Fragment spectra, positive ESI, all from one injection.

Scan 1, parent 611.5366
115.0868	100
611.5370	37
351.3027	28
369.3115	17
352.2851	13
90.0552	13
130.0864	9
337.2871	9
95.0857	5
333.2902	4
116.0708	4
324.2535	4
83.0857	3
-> Peaks explained: 369.3115 C21H41N2O3+, 352.2851 C21H38NO3+, 115.0868 C5H11N2O+. Tentatively 5-amino-2-(7-octadecanoyloxytridecanoylamino)pentanoic acid, CCCCCCCCCCCCCCCCCC(=O)OC(CCCCCC)CCCCCC(=O)NC(CCCN)C(=O)O or a related isomer (C36H70N2O5, [M+H]+). Likely class: Carboxylic acids and derivatives. RT = 454 s

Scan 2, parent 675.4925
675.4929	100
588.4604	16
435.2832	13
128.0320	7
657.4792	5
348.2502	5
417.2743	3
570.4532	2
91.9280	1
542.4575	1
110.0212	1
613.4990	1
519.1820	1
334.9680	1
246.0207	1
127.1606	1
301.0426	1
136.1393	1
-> Peaks explained: 588.4604 C34H63NNaO5+, 435.2832 C22H40N2NaO5+, 128.0320 C3H7NNaO3+. Tentatively CC(C)CCCCCCCC=CCCC(=O)OC(CCCCCCCCCCCC(C)C)CC(=O)NCC(=O)NC(CO)C(=O)O or a related isomer (C37H68N2O7, [M+Na]+). Likely class: Carboxylic acids and derivatives. RT = 387 s.
Possible structures for C37H68N2O7 [M+Na]+ (probability): CC(C)CCCCCCCC=CCCC(=O)OC(CCCCCCCCCCCC(C)C)CC(=O)NCC(=O)NC(CO)C(=O)O: 0.41; CCCCCC=CCCCCCCCC(=O)OC(CCCCCCCC)CCCCCCCC(=O)NCC(=O)NC(CO)C(=O)O: 0.10; CCCCCC=CCCCCCCCC(=O)OC(CCCCCCC)CCCCCCCCC(=O)NCC(=O)NC(CO)C(=O)O (in silico): 0.04; something else: 0.45

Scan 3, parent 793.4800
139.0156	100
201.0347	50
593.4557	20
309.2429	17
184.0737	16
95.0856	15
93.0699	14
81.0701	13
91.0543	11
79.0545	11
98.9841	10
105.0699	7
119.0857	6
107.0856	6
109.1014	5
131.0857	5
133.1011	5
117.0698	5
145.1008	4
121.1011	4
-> Fragments with one fitting formula: 95.0856 C7H11+, 93.0699 C7H9+, 91.0543 C7H7+, 81.0701 C6H9+, 79.0545 C6H7+. No confident formula. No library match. RT = 359 s

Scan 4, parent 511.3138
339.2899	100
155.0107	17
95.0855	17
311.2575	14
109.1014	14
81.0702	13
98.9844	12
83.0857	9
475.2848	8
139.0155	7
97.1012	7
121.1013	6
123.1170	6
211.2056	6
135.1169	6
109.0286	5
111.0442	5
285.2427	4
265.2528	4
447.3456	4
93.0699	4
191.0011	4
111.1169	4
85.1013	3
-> Fragments with one fitting formula: 109.1014 C8H13+, 97.1012 C7H13+, 95.0855 C7H11+, 83.0857 C6H11+, 81.0702 C6H9+. No confident formula. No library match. RT = 319 s

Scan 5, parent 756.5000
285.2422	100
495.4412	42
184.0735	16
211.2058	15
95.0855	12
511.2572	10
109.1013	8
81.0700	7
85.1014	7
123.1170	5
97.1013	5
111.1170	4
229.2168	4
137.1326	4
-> Fragments with one fitting formula: 109.1013 C8H13+, 95.0855 C7H11+, 85.1014 C6H13+, 81.0700 C6H9+. Formula candidates: C51H66NO4+ (90% of fragment height); C39H70N3O11+ (90% of fragment height). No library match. RT = 338 s

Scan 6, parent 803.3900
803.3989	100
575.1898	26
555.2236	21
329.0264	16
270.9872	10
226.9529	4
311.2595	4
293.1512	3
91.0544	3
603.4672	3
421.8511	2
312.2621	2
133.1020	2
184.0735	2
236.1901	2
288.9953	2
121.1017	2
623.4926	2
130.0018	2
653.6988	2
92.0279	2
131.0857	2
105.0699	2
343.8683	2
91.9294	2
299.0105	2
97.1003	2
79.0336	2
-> Fragments with one fitting formula: 131.0857 C10H11+, 121.1017 C9H13+, 105.0699 C8H9+, 91.0544 C7H7+. No confident formula. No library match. RT = 423 s

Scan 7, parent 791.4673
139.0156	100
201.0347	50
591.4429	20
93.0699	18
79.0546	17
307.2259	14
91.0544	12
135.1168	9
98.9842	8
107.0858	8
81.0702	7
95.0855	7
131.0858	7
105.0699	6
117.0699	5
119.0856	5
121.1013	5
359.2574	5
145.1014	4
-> Fragments with one fitting formula: 135.1168 C10H15+, 107.0858 C8H11+, 93.0699 C7H9+, 91.0544 C7H7+, 79.0546 C6H7+. No confident formula. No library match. RT = 361 s

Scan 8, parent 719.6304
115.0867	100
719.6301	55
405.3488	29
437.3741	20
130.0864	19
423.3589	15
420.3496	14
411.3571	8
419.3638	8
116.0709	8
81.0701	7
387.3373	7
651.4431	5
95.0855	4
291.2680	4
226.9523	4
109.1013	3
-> Main product ions: 437.3741 C26H49N2O3+, 405.3488 C25H45N2O2+, 115.0867 C5H11N2O+. Tentatively CCCCCCCC=CCC=CCCCCCCCCCCCCCC(=O)OC(CCCCCC)CCCCCC(=O)NC(CCCN)C(=O)O or a related isomer (C44H82N2O5, [M+H]+). Likely class: Carboxylic acids and derivatives. RT = 483 s

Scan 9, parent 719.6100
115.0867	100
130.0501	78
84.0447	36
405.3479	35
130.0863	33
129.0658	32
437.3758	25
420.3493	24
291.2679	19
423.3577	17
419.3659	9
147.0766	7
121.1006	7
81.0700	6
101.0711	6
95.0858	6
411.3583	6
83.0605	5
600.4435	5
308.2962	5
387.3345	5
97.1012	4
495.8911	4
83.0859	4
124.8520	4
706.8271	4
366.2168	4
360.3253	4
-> Fragments with one fitting formula: 130.0863 C6H12NO2+, 130.0501 C5H8NO3+, 129.0658 C5H9N2O2+, 115.0867 C5H11N2O+, 84.0447 C4H6NO+. Commonly read as 84.0447 (glutamate or glutamine fragment), though other structures fit. Formula candidates: C47H79N2O3+ (91% of fragment height). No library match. RT = 475 s

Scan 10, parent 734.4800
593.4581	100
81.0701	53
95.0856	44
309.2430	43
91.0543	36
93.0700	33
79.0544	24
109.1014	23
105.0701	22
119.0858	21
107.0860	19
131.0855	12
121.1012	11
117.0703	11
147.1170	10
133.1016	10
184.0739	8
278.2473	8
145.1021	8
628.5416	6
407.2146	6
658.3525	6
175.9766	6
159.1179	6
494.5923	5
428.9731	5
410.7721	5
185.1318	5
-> Fragments with one fitting formula: 95.0856 C7H11+, 93.0700 C7H9+, 91.0543 C7H7+, 81.0701 C6H9+, 79.0544 C6H7+. Commonly read as 91.0543 (benzyl or tropylium), though other structures fit. Formula candidates: C48H64NO5+ (91% of fragment height). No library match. RT = 486 s

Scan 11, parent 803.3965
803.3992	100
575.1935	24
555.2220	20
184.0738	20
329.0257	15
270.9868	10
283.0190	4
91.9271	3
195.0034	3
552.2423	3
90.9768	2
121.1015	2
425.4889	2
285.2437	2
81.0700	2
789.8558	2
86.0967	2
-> Fragments with one fitting formula: 121.1015 C9H13+, 86.0967 C5H12N+, 81.0700 C6H9+. No confident formula. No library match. RT = 485 s

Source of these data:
Instrument: Q-Exactive
Sample metadata: run type: blank
Project: Pseudonitzschia Metabolomes
Keywords: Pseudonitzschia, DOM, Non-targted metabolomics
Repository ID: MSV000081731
